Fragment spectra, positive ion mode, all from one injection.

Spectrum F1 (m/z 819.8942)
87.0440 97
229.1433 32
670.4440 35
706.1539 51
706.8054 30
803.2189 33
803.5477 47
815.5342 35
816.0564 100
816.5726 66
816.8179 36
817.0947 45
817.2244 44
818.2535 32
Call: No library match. No confident formula. Low-mass fragments fit 87.0440 C4H7O2+. Retention time: 10.6 min.

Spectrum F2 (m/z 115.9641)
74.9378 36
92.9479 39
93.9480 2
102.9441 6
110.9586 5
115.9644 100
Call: Likely inorganic or metal-containing ion. Confidence 0.80. Retention time: 11.1 min.

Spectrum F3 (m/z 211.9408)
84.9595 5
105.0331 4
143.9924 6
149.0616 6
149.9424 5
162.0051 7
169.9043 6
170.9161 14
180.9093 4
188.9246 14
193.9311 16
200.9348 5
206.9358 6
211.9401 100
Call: Likely inorganic or metal-containing ion. Confidence 0.65. Retention time: 11.1 min.

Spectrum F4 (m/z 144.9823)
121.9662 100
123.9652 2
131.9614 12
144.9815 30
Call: Likely inorganic or metal-containing ion. Confidence 0.80. Retention time: 11.0 min.

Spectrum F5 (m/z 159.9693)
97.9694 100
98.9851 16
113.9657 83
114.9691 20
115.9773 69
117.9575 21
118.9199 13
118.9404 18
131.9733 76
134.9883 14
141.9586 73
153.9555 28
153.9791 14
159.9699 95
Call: Likely inorganic or metal-containing ion. Confidence 0.80. Retention time: 11.1 min.

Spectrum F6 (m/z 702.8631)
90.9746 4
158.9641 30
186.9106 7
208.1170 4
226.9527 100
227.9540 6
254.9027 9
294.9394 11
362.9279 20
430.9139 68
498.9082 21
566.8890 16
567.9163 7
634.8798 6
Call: Reads as salt cluster ion (C10H6O16F6Na9+). Confidence 0.91. Retention time: 11.0 min.

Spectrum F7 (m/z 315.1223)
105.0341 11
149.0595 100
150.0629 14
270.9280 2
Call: [M+H]+ of C18H18O5, probably Diethylene glycol dibenzoate, O=C(OCCOCCOC(=O)c1ccccc1)c1ccccc1. A better scan would help confirm this. Confidence 0.83. Retention time: 11.3 min.
Fragment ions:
- 149.0595 = C9H9O2+ (*CCOC(=O)c1ccccc1)
- 105.0341 = C7H5O+ benzoyl
Ranked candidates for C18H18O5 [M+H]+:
- Diethylene glycol dibenzoate, O=C(OCCOCCOC(=O)c1ccccc1)c1ccccc1, p=0.83
- none of these, p=0.17

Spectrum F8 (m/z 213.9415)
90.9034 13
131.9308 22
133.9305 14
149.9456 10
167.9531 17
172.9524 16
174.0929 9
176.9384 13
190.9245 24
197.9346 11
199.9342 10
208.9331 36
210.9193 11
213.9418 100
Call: Likely inorganic or metal-containing ion. Confidence 0.65. Retention time: 11.1 min.

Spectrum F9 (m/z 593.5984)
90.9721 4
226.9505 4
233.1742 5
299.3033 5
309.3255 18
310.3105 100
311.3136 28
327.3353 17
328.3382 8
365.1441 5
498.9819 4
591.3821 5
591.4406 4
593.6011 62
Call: Tentatively CCCCCCCCCCCCCCCCCC(=O)NCCNC(=O)CCCCCCCCCCCCCCCCC or a related isomer (C38H76N2O2, [M+H]+). A better scan would help confirm this. Confidence 0.66. Retention time: 10.8 min.
Fragment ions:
- 593.6011 = C38H77N2O2+ (precursor)
- 310.3105 = C20H40NO+
- 309.3255 = C20H41N2+
Ranked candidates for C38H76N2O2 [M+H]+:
- CCCCCCCCCCCCCCCCCC(=O)NCCNC(=O)CCCCCCCCCCCCCCCCC, p=0.66
- CC(C)CCCCCCCCCCCCCCC(=O)NCCNC(=O)CCCCCCCCCCCCCCC(C)C, p=0.06
- none of these, p=0.28

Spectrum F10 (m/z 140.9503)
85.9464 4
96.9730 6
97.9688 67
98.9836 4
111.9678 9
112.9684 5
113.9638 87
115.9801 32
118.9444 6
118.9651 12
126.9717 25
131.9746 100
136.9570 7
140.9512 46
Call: Likely inorganic or metal-containing ion. Confidence 0.80. Retention time: 11.2 min.

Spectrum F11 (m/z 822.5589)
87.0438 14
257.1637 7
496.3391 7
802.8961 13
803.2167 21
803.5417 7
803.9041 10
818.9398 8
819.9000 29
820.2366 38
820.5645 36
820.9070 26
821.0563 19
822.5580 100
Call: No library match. No confident formula. Low-mass fragments fit 87.0438 C4H7O2+. Retention time: 10.7 min.

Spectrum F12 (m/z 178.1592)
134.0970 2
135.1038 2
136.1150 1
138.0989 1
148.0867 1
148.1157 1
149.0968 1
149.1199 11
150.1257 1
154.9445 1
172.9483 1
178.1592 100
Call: Likely formula C12H19N ([M+H]+, ion C12H20N+). A better scan would help confirm this. Confidence 0.91. Retention time: 11.1 min.
Fragment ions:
- 178.1592 = C12H20N+ (precursor)
- 149.1199 = C10H15N+•
- 135.1038 = C9H13N+•
- 134.0970 = C9H12N+

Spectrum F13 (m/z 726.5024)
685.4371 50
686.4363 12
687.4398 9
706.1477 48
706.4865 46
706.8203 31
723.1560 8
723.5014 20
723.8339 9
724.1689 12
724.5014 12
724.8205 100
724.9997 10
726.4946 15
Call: Ion formula probably C38H74NNaO8P+. Another ion of the same compound would help confirm this. Retention time: 10.7 min.

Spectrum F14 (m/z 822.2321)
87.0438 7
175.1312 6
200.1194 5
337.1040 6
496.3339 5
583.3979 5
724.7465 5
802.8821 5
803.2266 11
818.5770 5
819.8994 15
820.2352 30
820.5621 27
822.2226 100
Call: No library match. No confident formula. Low-mass fragments fit 87.0438 C4H7O2+. Retention time: 10.7 min.

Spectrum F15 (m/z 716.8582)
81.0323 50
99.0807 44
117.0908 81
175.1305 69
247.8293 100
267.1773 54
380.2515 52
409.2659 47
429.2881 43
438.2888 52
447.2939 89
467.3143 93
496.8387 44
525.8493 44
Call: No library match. No confident formula. Low-mass fragments fit 117.0908 C6H13O2+, 99.0807 C6H11O+. Retention time: 10.9 min.

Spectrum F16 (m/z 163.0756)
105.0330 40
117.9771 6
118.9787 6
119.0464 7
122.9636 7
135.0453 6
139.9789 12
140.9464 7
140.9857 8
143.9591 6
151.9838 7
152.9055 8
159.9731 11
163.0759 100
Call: Likely formula C10H10O2 ([M+H]+, ion C10H11O2+). Retention time: 11.3 min.

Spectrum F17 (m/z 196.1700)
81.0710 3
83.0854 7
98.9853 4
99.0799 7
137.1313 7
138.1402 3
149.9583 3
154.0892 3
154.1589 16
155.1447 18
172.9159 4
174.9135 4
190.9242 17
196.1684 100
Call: The ion is C12H22NO+. A better scan would help confirm this. Retention time: 11.1 min.

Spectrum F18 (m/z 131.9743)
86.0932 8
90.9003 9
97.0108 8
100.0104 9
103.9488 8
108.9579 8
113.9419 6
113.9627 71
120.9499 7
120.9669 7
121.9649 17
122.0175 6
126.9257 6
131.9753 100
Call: Likely inorganic or metal-containing ion. Confidence 0.80. Retention time: 11.1 min.

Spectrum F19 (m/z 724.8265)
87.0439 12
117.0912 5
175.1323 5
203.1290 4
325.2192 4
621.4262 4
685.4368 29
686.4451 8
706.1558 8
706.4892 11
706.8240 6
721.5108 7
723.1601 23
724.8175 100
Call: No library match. No confident formula. Low-mass fragments fit 117.0912 C6H13O2+, 87.0439 C4H7O2+. Retention time: 10.7 min.

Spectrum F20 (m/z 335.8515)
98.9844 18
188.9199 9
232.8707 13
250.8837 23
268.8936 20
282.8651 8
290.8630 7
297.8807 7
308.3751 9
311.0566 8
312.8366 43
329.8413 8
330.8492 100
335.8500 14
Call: Likely inorganic or metal-containing ion. Confidence 0.65. Retention time: 11.3 min.

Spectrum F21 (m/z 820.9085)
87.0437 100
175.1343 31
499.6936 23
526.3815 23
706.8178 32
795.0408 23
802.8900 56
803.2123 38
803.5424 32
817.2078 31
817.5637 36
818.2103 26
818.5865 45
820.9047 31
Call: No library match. No confident formula. Low-mass fragments fit 87.0437 C4H7O2+. Retention time: 10.7 min.

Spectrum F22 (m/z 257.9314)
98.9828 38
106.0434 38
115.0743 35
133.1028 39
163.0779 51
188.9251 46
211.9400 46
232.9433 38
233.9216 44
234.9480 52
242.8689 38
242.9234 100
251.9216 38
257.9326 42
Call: Likely inorganic or metal-containing ion. Confidence 0.65. Retention time: 11.3 min.

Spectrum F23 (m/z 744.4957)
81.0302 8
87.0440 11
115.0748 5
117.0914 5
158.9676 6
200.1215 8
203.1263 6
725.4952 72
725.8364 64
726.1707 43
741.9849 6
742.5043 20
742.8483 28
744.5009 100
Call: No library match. No confident formula. Low-mass fragments fit 117.0914 C6H13O2+, 87.0440 C4H7O2+. Retention time: 10.9 min.

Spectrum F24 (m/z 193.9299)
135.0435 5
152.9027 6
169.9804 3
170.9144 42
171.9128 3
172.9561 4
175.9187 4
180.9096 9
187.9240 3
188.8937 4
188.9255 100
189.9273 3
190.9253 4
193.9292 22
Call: Likely inorganic or metal-containing ion. Confidence 0.80. Retention time: 11.2 min.

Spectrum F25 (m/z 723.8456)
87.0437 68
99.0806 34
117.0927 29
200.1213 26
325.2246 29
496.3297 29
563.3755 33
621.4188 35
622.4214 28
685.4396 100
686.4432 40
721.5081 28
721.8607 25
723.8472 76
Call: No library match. No confident formula. Low-mass fragments fit 99.0806 C6H11O+, 87.0437 C4H7O2+. Retention time: 10.8 min.

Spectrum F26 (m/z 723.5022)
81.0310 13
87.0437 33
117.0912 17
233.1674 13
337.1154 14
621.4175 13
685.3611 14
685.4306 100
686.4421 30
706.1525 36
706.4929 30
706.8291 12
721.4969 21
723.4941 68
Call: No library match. No confident formula. Low-mass fragments fit 117.0912 C6H13O2+, 87.0437 C4H7O2+. Retention time: 10.6 min.

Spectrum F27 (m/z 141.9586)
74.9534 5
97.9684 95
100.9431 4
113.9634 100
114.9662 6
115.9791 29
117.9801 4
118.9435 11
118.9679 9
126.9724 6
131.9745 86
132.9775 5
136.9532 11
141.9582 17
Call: Likely inorganic or metal-containing ion. Confidence 0.80. Retention time: 11.1 min.

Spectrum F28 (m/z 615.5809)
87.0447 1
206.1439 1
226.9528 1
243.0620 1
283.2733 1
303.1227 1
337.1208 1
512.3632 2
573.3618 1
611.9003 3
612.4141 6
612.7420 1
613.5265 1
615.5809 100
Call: Ion formula probably C38H76N2NaO2+. Another ion of the same compound would help confirm this. Retention time: 10.8 min.

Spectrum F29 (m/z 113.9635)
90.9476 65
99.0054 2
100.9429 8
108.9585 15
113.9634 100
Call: Likely inorganic or metal-containing ion. Confidence 0.80. Retention time: 11.2 min.

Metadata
Organism: Homo sapiens
Instrument: maXis
This injection: material: feces
Project: Danone fermentation study
